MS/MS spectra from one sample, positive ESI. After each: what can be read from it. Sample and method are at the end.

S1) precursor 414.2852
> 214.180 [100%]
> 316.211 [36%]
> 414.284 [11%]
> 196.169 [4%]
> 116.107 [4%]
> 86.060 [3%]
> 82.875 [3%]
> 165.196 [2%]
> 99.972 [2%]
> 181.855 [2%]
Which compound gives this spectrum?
Candidate ion formulas, none certain: C22H40NO6+, score 0.80. If C22H40NO6+: fragments: 316.211 C16H30NO5+, 214.180 C12H24NO2+. Eluted at 5.8 min.

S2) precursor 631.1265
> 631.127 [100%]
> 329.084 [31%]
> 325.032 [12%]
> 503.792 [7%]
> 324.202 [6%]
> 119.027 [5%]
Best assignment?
Likely formula C27H28O16 ([M+Na]+, ion C27H28NaO16+). Eluted at 4.7 min.
Chance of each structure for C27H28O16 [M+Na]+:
CC1OC(OCC2OC(Oc3c(-c4ccc(O)c(O)c4)oc4cc(O)cc(O)c4c3=O)C(O)C(O)C2O)C(O)C(O)=C1O: 0.12
CC1OC(OCC2OC(Oc3c(-c4ccc(O)c(O)c4)oc4cc(O)cc(O)c4c3=O)C(O)C(O)C2O)C(=O)C(O)C1O: 0.04
something else: 0.84
Peaks:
325.032 = C15H10NaO7+
329.084 = C12H18NaO9+
631.127 = precursor

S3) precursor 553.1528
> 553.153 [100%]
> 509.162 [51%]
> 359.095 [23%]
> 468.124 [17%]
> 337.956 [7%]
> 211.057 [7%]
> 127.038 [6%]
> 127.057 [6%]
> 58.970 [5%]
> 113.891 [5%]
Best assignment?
Tentative composition C23H30NaO14+. Eluted at 5.2 min.

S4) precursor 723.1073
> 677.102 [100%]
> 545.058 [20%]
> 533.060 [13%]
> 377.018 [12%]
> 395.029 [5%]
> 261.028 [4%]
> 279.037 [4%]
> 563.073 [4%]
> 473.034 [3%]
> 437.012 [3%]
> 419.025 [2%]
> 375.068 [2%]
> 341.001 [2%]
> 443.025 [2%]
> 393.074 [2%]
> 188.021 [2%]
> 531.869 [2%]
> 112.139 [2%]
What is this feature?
Mass differences fit CH2O2 to 677.102. Eluted at 4.7 min.

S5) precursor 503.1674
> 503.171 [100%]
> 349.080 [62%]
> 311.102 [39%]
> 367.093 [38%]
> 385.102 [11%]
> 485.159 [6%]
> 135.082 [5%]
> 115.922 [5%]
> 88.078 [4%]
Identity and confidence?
Not annotated. Eluted at 1.9 min.

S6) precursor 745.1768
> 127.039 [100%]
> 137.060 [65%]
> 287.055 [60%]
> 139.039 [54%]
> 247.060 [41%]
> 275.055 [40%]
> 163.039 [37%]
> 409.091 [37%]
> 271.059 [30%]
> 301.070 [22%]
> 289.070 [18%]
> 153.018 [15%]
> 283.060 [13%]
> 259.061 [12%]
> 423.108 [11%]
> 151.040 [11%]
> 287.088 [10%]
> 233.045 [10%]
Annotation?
Tentative composition C38H33O16+. Eluted at 4.4 min.
Peaks:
127.039 = C6H7O3+
137.060 = C8H9O2+
139.039 = C7H7O3+
151.040 = C8H7O3+
153.018 = C7H5O4+
163.039 = C9H7O3+
233.045 = C12H9O5+
247.060 = C13H11O5+
259.061 = C14H11O5+
275.055 = C14H11O6+
283.060 = C16H11O5+
287.055 = C15H11O6+
301.070 = C16H13O6+
423.108 = C23H19O8+

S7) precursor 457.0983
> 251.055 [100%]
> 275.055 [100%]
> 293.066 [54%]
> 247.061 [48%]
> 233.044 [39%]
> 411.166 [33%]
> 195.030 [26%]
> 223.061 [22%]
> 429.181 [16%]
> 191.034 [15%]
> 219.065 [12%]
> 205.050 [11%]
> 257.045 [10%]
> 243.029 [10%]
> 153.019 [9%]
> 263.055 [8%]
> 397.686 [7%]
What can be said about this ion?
No annotation. Eluted at 4.8 min.

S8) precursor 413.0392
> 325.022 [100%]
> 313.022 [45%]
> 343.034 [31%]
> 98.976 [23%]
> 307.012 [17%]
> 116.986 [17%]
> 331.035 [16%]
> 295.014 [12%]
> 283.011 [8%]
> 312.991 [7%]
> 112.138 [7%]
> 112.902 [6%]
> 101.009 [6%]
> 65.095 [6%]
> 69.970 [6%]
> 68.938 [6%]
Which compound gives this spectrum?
Likely metal adduct ion. Eluted at 2.4 min.

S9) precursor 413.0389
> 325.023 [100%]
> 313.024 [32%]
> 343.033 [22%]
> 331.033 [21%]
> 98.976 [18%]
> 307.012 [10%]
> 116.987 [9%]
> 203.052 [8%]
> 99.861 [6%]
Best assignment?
Likely metal adduct ion. Eluted at 3.4 min.

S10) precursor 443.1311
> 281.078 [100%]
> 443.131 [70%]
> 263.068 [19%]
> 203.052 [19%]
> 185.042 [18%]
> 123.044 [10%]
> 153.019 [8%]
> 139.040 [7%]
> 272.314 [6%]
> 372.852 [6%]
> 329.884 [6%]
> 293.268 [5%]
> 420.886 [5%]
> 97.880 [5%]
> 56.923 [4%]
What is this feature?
Likely formula C21H24O9 ([M+Na]+, ion C21H24NaO9+). Eluted at 4.8 min.
Peaks:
123.044 = C7H7O2+
139.040 = C7H7O3+
153.019 = C7H5O4+
185.042 = C6H10NaO5+
203.052 = C6H12NaO6+
263.068 = C15H12NaO3+
281.078 = C15H14NaO4+
443.131 = precursor

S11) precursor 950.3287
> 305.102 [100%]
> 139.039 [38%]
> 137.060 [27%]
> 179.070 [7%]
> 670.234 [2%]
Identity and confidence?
Likely formula C22H26O11 ([2M+NH4]+, ion C44H56NO22+). Another ion of the same compound would help confirm this. Eluted at 4.0 min.
Peaks:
137.060 = C8H9O2+
139.039 = C7H7O3+
179.070 = C10H11O3+
305.102 = C16H17O6+

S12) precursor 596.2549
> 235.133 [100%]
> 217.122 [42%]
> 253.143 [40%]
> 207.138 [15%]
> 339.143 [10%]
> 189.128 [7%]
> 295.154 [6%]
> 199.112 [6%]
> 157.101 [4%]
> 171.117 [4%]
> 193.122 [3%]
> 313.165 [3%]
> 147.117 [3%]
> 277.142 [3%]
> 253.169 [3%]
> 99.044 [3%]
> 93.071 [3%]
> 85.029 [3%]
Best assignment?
Likely formula C25H38O15 ([M+NH4]+, ion C25H42NO15+). Another ion of the same compound would help confirm this. Eluted at 5.1 min.
Peaks:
189.128 = C13H17O+
199.112 = C14H15O+
207.138 = C13H19O2+
217.122 = C14H17O2+
235.133 = C14H19O3+
253.143 = C14H21O4+
295.154 = C16H23O5+

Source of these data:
Source: Saxifraga stolonifera
Instrument: Orbitrap Fusion
Study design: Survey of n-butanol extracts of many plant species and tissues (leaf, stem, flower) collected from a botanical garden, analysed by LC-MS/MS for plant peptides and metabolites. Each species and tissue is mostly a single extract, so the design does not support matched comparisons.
Setting: botanical garden, adult live plants
Material: leaf
Study: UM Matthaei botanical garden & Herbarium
